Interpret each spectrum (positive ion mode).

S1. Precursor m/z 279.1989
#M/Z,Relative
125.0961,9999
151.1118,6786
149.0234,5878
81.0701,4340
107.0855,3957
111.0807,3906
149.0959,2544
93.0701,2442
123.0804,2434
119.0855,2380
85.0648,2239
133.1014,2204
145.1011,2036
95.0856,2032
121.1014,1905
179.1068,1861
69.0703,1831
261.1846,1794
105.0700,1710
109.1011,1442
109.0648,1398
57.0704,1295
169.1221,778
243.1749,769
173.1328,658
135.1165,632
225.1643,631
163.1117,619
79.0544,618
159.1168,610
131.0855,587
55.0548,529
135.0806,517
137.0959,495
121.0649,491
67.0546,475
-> Low-mass fragments fit 79.0544 C6H7+, 69.0703 C5H9+, 57.0704 C4H9+, 55.0548 C4H7+. Formula candidates: C14H31O3S+ 0.34. Elutes at 452 s.

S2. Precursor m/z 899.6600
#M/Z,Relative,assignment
81.0701,9999,C6H9+
59.0496,9882,C3H7O+
95.0856,9394,C7H11+
67.0546,8002,C5H7+
87.0443,5903,C4H7O2+
615.4244,5493,C37H59O7+
93.0700,4865,C7H9+
109.1009,4267,C8H13+
121.1011,4106,
601.5114,4050,
600.5074,4018,
107.0855,3757,C8H11+
69.0703,3215,C5H9+
133.1012,3071,
899.6638,2722,precursor
55.0548,2636,C4H7+
149.1327,2536,C11H17+
117.0908,2522,C6H13O2+
135.1164,2490,C10H15+
110.1048,2439,
119.0860,2413,C9H11+
79.0545,2303,C6H7+
82.0735,2292,
96.0887,1516,
83.0856,1493,C6H11+
147.1162,1360,C11H15+
57.0341,1311,C3H5O+
85.1013,1306,C6H13+
97.1012,1284,C7H13+
123.1169,1203,C9H15+
57.0704,1132,C4H9+
99.0806,1125,C6H11O+
161.1330,1014,C12H17+
145.1011,961,C11H13+
151.1118,892,C10H15O+
68.0580,881,
-> Best ion formula, uncertain: C54H91O10+. Elutes at 452 s.

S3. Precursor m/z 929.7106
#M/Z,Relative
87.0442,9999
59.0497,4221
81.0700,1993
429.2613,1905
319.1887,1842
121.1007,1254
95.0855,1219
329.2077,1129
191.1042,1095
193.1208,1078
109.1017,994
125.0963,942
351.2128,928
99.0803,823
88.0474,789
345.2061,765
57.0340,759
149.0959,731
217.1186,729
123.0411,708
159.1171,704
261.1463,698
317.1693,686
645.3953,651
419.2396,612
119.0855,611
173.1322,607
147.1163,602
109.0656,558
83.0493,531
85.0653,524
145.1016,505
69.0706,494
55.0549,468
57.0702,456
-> Low-mass fragments fit 173.1322 C13H17+, 159.1171 C12H15+, 147.1163 C11H15+, 145.1016 C11H13+, 119.0855 C9H11+, 109.1017 C8H13+, 109.0656 C7H9O+, 95.0855 C7H11+, 87.0442 C4H7O2+, 85.0653 C5H9O+, 83.0493 C5H7O+, 81.0700 C6H9+, 59.0497 C3H7O+, 57.0340 C3H5O+. Elutes at 455 s.

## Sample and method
Sample origin: Homo sapiens
MS platform: Q Exactive
Run details: extract: ethanol-water (9:1); method: C18 positive ESI, Q Exactive; material: oral cavity; clinical group: healthy
Title: Amerindians UrbanizationGradient
Keywords: feces, urine, skin, urban
